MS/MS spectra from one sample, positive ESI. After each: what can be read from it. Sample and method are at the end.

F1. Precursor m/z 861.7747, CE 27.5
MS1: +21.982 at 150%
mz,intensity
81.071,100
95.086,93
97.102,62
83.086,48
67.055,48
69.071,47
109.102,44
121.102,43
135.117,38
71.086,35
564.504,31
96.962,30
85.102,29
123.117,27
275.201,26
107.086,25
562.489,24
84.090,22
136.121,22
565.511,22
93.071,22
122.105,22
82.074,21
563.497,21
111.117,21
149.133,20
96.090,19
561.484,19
Low-mass fragments fit 111.117 C8H15+, 109.102 C8H13+, 107.086 C8H11+, 97.102 C7H13+, 95.086 C7H11+, 93.071 C7H9+, 85.102 C6H13+, 83.086 C6H11+, 81.071 C6H9+, 71.086 C5H11+, 69.071 C5H9+, 67.055 C5H7+. Elutes at 1169 s.

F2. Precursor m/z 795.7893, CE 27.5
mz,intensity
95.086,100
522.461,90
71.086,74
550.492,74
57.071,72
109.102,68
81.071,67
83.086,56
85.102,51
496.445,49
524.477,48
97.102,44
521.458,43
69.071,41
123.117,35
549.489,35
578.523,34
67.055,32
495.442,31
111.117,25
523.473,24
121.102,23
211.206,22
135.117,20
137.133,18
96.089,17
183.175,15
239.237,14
Low-mass fragments fit 137.133 C10H17+, 111.117 C8H15+, 109.102 C8H13+, 97.102 C7H13+, 95.086 C7H11+, 85.102 C6H13+, 83.086 C6H11+, 81.071 C6H9+, 71.086 C5H11+, 69.071 C5H9+, 67.055 C5H7+, 57.071 C4H9+. The spectrum may be mixed. Elutes at 1177 s.

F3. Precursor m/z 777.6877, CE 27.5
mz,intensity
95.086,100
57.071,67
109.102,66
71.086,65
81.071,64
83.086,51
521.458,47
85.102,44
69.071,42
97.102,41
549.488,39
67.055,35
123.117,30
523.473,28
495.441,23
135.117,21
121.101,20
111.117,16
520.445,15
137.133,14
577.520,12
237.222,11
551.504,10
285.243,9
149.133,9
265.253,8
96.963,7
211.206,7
Low-mass fragments fit 137.133 C10H17+, 111.117 C8H15+, 109.102 C8H13+, 97.102 C7H13+, 95.086 C7H11+, 85.102 C6H13+, 83.086 C6H11+, 81.071 C6H9+, 71.086 C5H11+, 69.071 C5H9+, 67.055 C5H7+, 57.071 C4H9+. Elutes at 1180 s.

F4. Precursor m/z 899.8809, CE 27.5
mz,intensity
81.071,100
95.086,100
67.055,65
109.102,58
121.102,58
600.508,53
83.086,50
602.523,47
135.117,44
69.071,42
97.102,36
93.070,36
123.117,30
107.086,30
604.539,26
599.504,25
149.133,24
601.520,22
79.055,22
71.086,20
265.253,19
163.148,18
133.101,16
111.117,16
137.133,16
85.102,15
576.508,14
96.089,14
Low-mass fragments fit 163.148 C12H19+, 137.133 C10H17+, 133.101 C10H13+, 111.117 C8H15+, 109.102 C8H13+, 107.086 C8H11+, 97.102 C7H13+, 95.086 C7H11+, 93.070 C7H9+, 85.102 C6H13+, 83.086 C6H11+, 81.071 C6H9+, 79.055 C6H7+, 71.086 C5H11+, 69.071 C5H9+, 67.055 C5H7+. The spectrum may be mixed. Elutes at 1196 s.

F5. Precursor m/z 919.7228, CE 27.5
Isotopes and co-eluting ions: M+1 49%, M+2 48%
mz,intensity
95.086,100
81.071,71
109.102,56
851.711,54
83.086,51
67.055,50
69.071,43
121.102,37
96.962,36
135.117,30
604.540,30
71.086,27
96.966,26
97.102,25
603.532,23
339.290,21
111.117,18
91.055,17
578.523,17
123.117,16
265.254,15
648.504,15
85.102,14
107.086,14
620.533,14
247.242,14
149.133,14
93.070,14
Low-mass fragments fit 111.117 C8H15+, 109.102 C8H13+, 107.086 C8H11+, 97.102 C7H13+, 95.086 C7H11+, 93.070 C7H9+, 91.055 C7H7+, 85.102 C6H13+, 83.086 C6H11+, 81.071 C6H9+, 71.086 C5H11+, 69.071 C5H9+, 67.055 C5H7+. Commonly read as 91.055 (benzyl or tropylium), though other structures fit. Elutes at 1217 s.

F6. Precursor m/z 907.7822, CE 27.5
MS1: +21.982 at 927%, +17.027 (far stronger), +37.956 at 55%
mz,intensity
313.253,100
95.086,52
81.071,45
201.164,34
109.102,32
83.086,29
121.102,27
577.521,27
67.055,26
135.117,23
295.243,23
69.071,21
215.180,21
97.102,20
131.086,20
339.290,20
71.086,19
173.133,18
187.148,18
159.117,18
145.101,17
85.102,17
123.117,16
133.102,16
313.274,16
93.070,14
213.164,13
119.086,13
Low-mass fragments fit 173.133 C13H17+, 159.117 C12H15+, 145.101 C11H13+, 133.102 C10H13+, 131.086 C10H11+, 119.086 C9H11+, 109.102 C8H13+, 97.102 C7H13+, 95.086 C7H11+, 93.070 C7H9+, 85.102 C6H13+, 83.086 C6H11+, 81.071 C6H9+, 71.086 C5H11+, 69.071 C5H9+, 67.055 C5H7+. Elutes at 1219 s.

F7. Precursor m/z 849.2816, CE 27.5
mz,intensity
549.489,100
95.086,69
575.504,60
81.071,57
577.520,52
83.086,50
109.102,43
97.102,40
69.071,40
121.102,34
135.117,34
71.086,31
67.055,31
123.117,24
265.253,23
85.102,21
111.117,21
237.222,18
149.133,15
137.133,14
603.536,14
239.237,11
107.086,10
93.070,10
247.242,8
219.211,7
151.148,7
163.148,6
Low-mass fragments fit 163.148 C12H19+, 151.148 C11H19+, 137.133 C10H17+, 111.117 C8H15+, 109.102 C8H13+, 107.086 C8H11+, 97.102 C7H13+, 95.086 C7H11+, 93.070 C7H9+, 85.102 C6H13+, 83.086 C6H11+, 81.071 C6H9+, 71.086 C5H11+, 69.071 C5H9+, 67.055 C5H7+. The spectrum may be mixed. Elutes at 1232 s.

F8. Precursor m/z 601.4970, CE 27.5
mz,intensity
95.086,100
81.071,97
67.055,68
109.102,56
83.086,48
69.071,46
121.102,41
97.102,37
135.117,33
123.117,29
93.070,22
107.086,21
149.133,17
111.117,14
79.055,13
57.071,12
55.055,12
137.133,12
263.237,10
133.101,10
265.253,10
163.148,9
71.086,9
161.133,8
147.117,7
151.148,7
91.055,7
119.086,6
Ranked ion formulas (unconfirmed): C42H65O2+ 0.35. Low-mass fragments fit 163.148 C12H19+, 161.133 C12H17+, 151.148 C11H19+, 147.117 C11H15+, 137.133 C10H17+, 133.101 C10H13+, 119.086 C9H11+, 111.117 C8H15+, 109.102 C8H13+, 107.086 C8H11+, 97.102 C7H13+, 95.086 C7H11+, 93.070 C7H9+, 91.055 C7H7+, 83.086 C6H11+, 81.071 C6H9+, 79.055 C6H7+, 71.086 C5H11+, 69.071 C5H9+, 67.055 C5H7+, 57.071 C4H9+, 55.055 C4H7+. The spectrum may be mixed. Elutes at 1233 s.

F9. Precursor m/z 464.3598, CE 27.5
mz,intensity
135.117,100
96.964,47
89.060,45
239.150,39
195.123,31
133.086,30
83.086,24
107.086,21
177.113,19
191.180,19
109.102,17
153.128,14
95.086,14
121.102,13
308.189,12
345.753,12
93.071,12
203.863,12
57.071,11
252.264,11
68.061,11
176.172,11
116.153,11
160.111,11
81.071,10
Low-mass fragments fit 133.086 C6H13O3+, 109.102 C8H13+, 107.086 C8H11+, 95.086 C7H11+, 93.071 C7H9+, 89.060 C4H9O2+, 83.086 C6H11+, 81.071 C6H9+, 57.071 C4H9+. Commonly read as 133.086 (polyethylene glycol unit), 89.060 (polyethylene glycol unit), though other structures fit. Elutes at 1235 s.

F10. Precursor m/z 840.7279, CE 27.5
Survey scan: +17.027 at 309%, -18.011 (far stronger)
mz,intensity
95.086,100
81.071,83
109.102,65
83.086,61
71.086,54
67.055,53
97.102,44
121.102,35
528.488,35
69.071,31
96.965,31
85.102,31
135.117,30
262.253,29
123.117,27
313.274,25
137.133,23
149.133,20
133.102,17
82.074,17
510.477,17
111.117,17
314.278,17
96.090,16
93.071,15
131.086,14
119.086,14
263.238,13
Low-mass fragments fit 137.133 C10H17+, 133.102 C10H13+, 131.086 C10H11+, 119.086 C9H11+, 111.117 C8H15+, 109.102 C8H13+, 97.102 C7H13+, 95.086 C7H11+, 93.071 C7H9+, 85.102 C6H13+, 83.086 C6H11+, 81.071 C6H9+, 71.086 C5H11+, 69.071 C5H9+, 67.055 C5H7+. Elutes at 1245 s.

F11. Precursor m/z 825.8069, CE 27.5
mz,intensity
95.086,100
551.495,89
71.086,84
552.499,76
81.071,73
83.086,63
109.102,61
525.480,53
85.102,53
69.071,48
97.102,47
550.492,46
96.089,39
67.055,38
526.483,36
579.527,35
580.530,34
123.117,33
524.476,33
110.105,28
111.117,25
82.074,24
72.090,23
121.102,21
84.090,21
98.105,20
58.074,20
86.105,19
Low-mass fragments fit 111.117 C8H15+, 109.102 C8H13+, 97.102 C7H13+, 95.086 C7H11+, 85.102 C6H13+, 83.086 C6H11+, 81.071 C6H9+, 71.086 C5H11+, 69.071 C5H9+, 67.055 C5H7+. The spectrum may be mixed. Elutes at 1245 s.

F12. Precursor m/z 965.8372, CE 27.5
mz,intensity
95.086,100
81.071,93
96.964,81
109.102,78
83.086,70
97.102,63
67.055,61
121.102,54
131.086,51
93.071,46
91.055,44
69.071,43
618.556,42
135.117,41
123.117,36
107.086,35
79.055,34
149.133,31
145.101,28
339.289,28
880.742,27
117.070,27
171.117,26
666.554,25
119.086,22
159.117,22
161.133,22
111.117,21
Low-mass fragments fit 171.117 C13H15+, 159.117 C12H15+, 145.101 C11H13+, 131.086 C10H11+, 119.086 C9H11+, 117.070 C9H9+, 111.117 C8H15+, 109.102 C8H13+, 107.086 C8H11+, 97.102 C7H13+, 95.086 C7H11+, 93.071 C7H9+, 91.055 C7H7+, 83.086 C6H11+, 81.071 C6H9+, 79.055 C6H7+, 69.071 C5H9+, 67.055 C5H7+. Commonly read as 91.055 (benzyl or tropylium), though other structures fit. Elutes at 1246 s.

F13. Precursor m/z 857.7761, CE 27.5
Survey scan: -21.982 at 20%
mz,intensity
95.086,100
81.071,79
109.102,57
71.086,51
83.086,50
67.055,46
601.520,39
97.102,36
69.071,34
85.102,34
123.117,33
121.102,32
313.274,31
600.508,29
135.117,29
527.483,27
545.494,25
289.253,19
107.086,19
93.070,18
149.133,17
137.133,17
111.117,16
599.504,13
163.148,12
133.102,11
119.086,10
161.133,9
Low-mass fragments fit 163.148 C12H19+, 161.133 C12H17+, 137.133 C10H17+, 133.102 C10H13+, 119.086 C9H11+, 111.117 C8H15+, 109.102 C8H13+, 107.086 C8H11+, 97.102 C7H13+, 95.086 C7H11+, 93.070 C7H9+, 85.102 C6H13+, 83.086 C6H11+, 81.071 C6H9+, 71.086 C5H11+, 69.071 C5H9+, 67.055 C5H7+. Elutes at 1261 s.

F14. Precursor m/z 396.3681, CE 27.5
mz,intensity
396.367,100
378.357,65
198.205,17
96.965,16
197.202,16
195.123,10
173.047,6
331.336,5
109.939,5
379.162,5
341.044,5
Best ion formula, uncertain: C24H47N2O2+. The selected precursor is its M+1 isotope peak. Elutes at 1285 s.

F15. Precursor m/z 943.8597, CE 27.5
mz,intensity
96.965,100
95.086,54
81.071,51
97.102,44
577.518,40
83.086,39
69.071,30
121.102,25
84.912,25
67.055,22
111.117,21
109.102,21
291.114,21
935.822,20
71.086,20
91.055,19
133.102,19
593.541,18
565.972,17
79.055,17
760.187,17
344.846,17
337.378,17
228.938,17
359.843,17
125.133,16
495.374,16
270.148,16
Low-mass fragments fit 133.102 C10H13+, 125.133 C9H17+, 111.117 C8H15+, 109.102 C8H13+, 97.102 C7H13+, 95.086 C7H11+, 91.055 C7H7+, 83.086 C6H11+, 81.071 C6H9+, 79.055 C6H7+, 71.086 C5H11+, 69.071 C5H9+, 67.055 C5H7+. Commonly read as 91.055 (benzyl or tropylium), though other structures fit. Elutes at 1290 s.

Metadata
Source: Homo sapiens
Mass spectrometer: Thermo Q Exactive Orbitrap
Run details: extract: hexane phase (neutral lipids); clinical group: healthy; material: adipose tissue; sample source: Gluteal WAT; extraction phase: HEX; chromatography: Reversed phase; Thermo Accucore C18 (150 x 2.1mm,2.6um)
Title: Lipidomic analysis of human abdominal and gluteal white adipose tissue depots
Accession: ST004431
